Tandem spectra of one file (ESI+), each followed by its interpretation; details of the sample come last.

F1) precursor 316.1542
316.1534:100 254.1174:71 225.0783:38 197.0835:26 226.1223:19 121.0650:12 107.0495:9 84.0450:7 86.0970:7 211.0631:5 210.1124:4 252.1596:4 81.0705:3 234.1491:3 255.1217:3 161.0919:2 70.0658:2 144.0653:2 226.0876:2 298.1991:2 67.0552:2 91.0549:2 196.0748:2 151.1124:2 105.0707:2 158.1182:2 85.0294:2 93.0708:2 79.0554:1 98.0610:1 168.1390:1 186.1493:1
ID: Ion C18H22NO4+, likely [M+H]+ of C18H21NO4; structure open. Energy setting: 27.5.
Annotated peaks: 81.0705 C6H9+ | 84.0450 C4H6NO+ | 86.0970 C5H12N+ | 107.0495 C7H7O+ | 121.0650 C8H9O+ | 197.0835 C13H11NO+• | 210.1124 C11H16NO3+ | 225.0783 C14H11NO2+• | 226.1223 C15H16NO+ (C3H6O3 lost) | 234.1491 C14H20NO2+ (C4H2O2 lost) | 254.1174 C16H16NO2+ (C2H6O2 lost) | 316.1534 C18H22NO4+ precursor

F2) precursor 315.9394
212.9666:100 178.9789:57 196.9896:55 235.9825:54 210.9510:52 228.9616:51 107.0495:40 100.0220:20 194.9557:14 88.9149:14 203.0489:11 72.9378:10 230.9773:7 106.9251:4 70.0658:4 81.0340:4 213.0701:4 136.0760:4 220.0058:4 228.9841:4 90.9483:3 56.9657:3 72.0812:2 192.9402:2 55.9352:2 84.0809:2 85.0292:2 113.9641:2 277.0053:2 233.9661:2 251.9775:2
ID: Likely inorganic or metal-containing ion. Energy setting: 27.5.

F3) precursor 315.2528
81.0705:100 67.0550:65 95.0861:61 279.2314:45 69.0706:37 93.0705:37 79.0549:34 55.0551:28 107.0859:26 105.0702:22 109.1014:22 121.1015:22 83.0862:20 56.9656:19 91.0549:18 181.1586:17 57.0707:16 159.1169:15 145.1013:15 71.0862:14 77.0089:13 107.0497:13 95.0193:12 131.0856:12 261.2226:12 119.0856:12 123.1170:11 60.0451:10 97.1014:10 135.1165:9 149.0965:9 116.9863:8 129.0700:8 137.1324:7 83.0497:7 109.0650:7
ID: Tentatively the lipid FA 18:1;O2 (C18H34O4, [M+H]+). Energy setting: 27.5.
Annotated peaks: 55.0551 C4H7+ | 57.0707 C4H9+ | 67.0550 C5H7+ | 69.0706 C5H9+ | 71.0862 C5H11+ | 79.0549 C6H7+ | 81.0705 C6H9+ | 83.0497 C5H7O+ | 83.0862 C6H11+ | 91.0549 C7H7+ | 93.0705 C7H9+ | 95.0861 C7H11+ | 97.1014 C7H13+ | 105.0702 C8H9+ | 107.0497 C7H7O+ | 107.0859 C8H11+ | 109.0650 C7H9O+ | 109.1014 C8H13+ | 119.0856 C9H11+ | 121.1015 C9H13+ | 123.1170 C9H15+ | 129.0700 C10H9+ | 131.0856 C10H11+ | 135.1165 C10H15+ | 137.1324 C10H17+ | 145.1013 C11H13+ | 149.0965 C10H13O+ | 159.1169 C12H15+ | 181.1586 C12H21O+ | 261.2226 C18H29O+ (3 H2O lost)

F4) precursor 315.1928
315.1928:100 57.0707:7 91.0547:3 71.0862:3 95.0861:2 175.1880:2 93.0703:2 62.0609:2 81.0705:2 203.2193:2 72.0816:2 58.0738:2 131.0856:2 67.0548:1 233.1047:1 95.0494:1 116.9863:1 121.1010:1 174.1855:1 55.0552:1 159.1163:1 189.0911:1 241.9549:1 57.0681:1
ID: Fragments with one fitting formula: 174.1855 C10H24NO+, 131.0856 C10H11+, 121.1010 C9H13+, 95.0861 C7H11+, 95.0494 C6H7O+, 93.0703 C7H9+, 91.0547 C7H7+, 81.0705 C6H9+, 71.0862 C5H11+, 67.0548 C5H7+. Energy setting: 27.5.

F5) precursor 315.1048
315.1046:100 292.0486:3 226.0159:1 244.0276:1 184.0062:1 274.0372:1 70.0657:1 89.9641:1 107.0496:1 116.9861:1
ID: Fragments with one fitting formula: 107.0496 C7H7O+, 70.0657 C4H8N+. Energy setting: 27.5.

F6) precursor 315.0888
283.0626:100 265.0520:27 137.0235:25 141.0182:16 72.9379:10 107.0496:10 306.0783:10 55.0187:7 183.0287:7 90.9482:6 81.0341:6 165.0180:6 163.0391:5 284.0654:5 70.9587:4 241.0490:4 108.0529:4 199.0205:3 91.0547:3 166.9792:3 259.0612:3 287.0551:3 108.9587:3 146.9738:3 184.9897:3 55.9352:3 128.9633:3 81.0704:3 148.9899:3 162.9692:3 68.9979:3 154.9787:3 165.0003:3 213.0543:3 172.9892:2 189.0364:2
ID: Likely iron adduct ion: FeC14H22NO2Na+. Energy setting: 27.5.

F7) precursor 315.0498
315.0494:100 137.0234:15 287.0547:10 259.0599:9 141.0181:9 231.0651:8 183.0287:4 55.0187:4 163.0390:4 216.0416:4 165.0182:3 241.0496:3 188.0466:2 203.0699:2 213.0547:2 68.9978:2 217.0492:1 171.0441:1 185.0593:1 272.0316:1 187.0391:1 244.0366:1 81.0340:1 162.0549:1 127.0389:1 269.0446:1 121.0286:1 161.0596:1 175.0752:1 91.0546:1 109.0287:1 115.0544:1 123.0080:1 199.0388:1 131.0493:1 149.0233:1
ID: Ion C16H11O7+, likely [M+H]+ of C16H10O7; structure open. Energy setting: 27.5.
Annotated peaks: 55.0187 C3H3O+ | 68.9978 C3HO2+ | 81.0340 C5H5O+ | 109.0287 C6H5O2+ | 115.0544 C9H7+ | 121.0286 C7H5O2+ | 131.0493 C9H7O+ | 137.0234 C7H5O3+ | 141.0181 C6H5O4+ | 149.0233 C8H5O3+ | 163.0390 C9H7O3+ | 165.0182 C8H5O4+ | 171.0441 C11H7O2+ | 183.0287 C8H7O5+ | 185.0593 C12H9O2+ | 187.0391 C11H7O3+ | 188.0466 C11H8O3+• | 199.0388 C12H7O3+ | 213.0547 C13H9O3+ | 216.0416 C12H8O4+• | 217.0492 C12H9O4+ (C4H2O3 lost) | 231.0651 C13H11O4+ (C3O3 lost) | 241.0496 C14H9O4+ (C2H2O3 lost) | 259.0599 C14H11O5+ (C2O2 lost) | 269.0446 C15H9O5+ (CH2O2 lost) | 315.0494 C16H11O7+ precursor

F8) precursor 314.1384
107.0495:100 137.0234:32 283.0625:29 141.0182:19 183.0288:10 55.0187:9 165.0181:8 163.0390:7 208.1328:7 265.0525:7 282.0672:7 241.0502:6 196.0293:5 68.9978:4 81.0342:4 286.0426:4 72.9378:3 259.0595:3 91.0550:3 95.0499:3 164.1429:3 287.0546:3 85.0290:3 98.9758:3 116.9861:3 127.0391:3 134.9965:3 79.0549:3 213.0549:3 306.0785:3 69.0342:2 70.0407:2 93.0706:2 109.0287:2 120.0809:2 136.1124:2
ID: Tentative composition C18H20NO4+. Energy setting: 27.5.
Annotated peaks: 55.0187 C3H3O+ | 68.9978 C3HO2+ | 81.0342 C5H5O+ | 107.0495 C7H7O+ | 137.0234 C7H5O3+ | 141.0182 C6H5O4+ | 163.0390 C9H7O3+ | 165.0181 C8H5O4+ | 241.0502 C14H9O4+ (C4H11N lost)

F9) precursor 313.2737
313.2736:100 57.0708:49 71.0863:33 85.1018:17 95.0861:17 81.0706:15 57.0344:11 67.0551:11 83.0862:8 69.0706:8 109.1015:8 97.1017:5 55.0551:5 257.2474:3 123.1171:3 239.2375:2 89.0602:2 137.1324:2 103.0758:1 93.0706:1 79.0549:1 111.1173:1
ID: Probably MG 16:0, C19H38O4, as [M+H-H2O]+. Energy setting: 27.5.
Annotated peaks: 55.0551 C4H7+ | 57.0344 C3H5O+ | 57.0708 C4H9+ | 67.0551 C5H7+ | 69.0706 C5H9+ | 71.0863 C5H11+ | 81.0706 C6H9+ | 83.0862 C6H11+ | 85.1018 C6H13+ | 95.0861 C7H11+ | 97.1017 C7H13+ | 109.1015 C8H13+ | 123.1171 C9H15+ | 239.2375 C16H31O+ (C3H6O2 lost) | 257.2474 C16H33O2+ (C3H4O lost) | 313.2736 C19H37O3+ precursor

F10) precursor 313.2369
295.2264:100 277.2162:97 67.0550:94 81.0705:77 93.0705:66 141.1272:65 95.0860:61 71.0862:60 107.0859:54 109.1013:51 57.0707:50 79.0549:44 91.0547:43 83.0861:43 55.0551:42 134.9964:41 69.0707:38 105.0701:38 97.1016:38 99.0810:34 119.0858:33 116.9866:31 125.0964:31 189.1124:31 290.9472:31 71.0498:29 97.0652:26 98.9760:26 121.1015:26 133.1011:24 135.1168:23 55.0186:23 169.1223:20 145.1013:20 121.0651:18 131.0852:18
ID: Ion formula C18H33O4+; adduct and structure open. Energy setting: 27.5.
Candidates for C18H32O4 [M+H]+, with the chance of each: CCCCCC(=O)CCCC(=O)CCCCCCCC(=O)O (in silico): 0.08 | other: 0.92
Annotated peaks: 55.0186 C3H3O+ | 55.0551 C4H7+ | 57.0707 C4H9+ | 67.0550 C5H7+ | 69.0707 C5H9+ | 71.0498 C4H7O+ | 71.0862 C5H11+ | 79.0549 C6H7+ | 81.0705 C6H9+ | 83.0861 C6H11+ | 91.0547 C7H7+ | 93.0705 C7H9+ | 95.0860 C7H11+ | 97.0652 C6H9O+ | 97.1016 C7H13+ | 99.0810 C6H11O+ | 105.0701 C8H9+ | 107.0859 C8H11+ | 109.1013 C8H13+ | 119.0858 C9H11+ | 121.0651 C8H9O+ | 121.1015 C9H13+ | 125.0964 C8H13O+ | 131.0852 C10H11+ | 133.1011 C10H13+ | 135.1168 C10H15+ | 141.1272 C9H17O+ | 145.1013 C11H13+ | 169.1223 C10H17O2+ | 189.1124 C9H17O4+ | 277.2162 C18H29O2+ (2 H2O lost)

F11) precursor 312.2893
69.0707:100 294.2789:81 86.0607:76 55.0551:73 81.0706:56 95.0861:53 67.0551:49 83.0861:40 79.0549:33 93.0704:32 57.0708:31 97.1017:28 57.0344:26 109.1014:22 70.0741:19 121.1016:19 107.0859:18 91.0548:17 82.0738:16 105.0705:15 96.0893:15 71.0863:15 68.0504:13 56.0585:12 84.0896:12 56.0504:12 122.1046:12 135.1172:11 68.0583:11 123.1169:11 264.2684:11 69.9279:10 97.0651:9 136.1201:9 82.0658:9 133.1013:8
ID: Tentatively the lipid SPB 19:2;O2 (C19H37NO2, [M+H]+). Energy setting: 27.5.
Annotated peaks: 55.0551 C4H7+ | 56.0504 C3H6N+ | 57.0344 C3H5O+ | 57.0708 C4H9+ | 67.0551 C5H7+ | 68.0504 C4H6N+ | 69.0707 C5H9+ | 71.0863 C5H11+ | 79.0549 C6H7+ | 81.0706 C6H9+ | 82.0658 C5H8N+ | 83.0861 C6H11+ | 86.0607 C4H8NO+ | 91.0548 C7H7+ | 93.0704 C7H9+ | 95.0861 C7H11+ | 97.0651 C6H9O+ | 97.1017 C7H13+ | 105.0705 C8H9+ | 107.0859 C8H11+ | 109.1014 C8H13+ | 121.1016 C9H13+ | 123.1169 C9H15+ | 133.1013 C10H13+ | 135.1172 C10H15+ | 264.2684 C18H34N+ (CH4O2 lost)

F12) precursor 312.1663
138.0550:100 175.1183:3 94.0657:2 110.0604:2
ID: Fragments with one fitting formula: 138.0550 C7H8NO2+. Energy setting: 27.5.

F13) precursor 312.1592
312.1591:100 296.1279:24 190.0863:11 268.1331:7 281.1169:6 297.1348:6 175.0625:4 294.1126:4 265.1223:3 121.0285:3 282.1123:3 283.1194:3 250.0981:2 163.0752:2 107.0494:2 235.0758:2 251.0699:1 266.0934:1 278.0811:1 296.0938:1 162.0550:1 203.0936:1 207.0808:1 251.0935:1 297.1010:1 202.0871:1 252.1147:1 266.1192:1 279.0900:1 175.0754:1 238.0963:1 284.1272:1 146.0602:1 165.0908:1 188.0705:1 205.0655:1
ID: Ion C19H22NO3+, likely [M+H]+ of C19H21NO3; structure open. Energy setting: 27.5.

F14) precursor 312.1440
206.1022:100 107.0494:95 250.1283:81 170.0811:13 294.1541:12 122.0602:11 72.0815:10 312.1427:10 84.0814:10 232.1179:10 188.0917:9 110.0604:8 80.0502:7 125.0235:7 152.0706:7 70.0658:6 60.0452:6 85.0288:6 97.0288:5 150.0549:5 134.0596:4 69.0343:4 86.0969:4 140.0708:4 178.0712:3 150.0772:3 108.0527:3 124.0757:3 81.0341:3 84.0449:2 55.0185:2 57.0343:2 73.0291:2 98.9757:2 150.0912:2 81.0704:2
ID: Ion C15H22NO6+, likely [M+H]+ of C15H21NO6; structure open. Energy setting: 27.5.
Annotated peaks: 60.0452 C2H6NO+ | 70.0658 C4H8N+ | 72.0815 C4H10N+ | 80.0502 C5H6N+ | 84.0814 C5H10N+ | 85.0288 C4H5O2+ | 97.0288 C5H5O2+ | 107.0494 C7H7O+ | 110.0604 C6H8NO+ | 122.0602 C7H8NO+ | 125.0235 C6H5O3+ | 134.0596 C8H8NO+ | 150.0549 C8H8NO2+ | 152.0706 C8H10NO2+ | 170.0811 C8H12NO3+ | 188.0917 C8H14NO4+ | 206.1022 C8H16NO5+ | 232.1179 C10H18NO5+ (C5H4O lost) | 312.1427 C15H22NO6+ precursor

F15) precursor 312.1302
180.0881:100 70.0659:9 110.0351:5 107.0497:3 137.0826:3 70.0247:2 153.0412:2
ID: [M+H]+ of C12H17N5O5; probably N2,N2-Dimethylguanosine, CN(C)c1nc2c(ncn2C2OC(CO)C(O)C2O)c(=O)[nH]1 or a near isomer. Class: Purine nucleosides. Energy setting: 27.5.
Candidates for C12H17N5O5 [M+H]+, with the chance of each: N2,N2-Dimethylguanosine, CN(C)c1nc2c(ncn2C2OC(CO)C(O)C2O)c(=O)[nH]1: 0.38 | other: 0.62
Annotated peaks: 70.0659 C4H8N+ | 110.0351 C4H4N3O+ | 180.0881 C7H10N5O+

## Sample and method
Study organism: Cucurbita moschata
MS platform: Q Exactive
Dataset: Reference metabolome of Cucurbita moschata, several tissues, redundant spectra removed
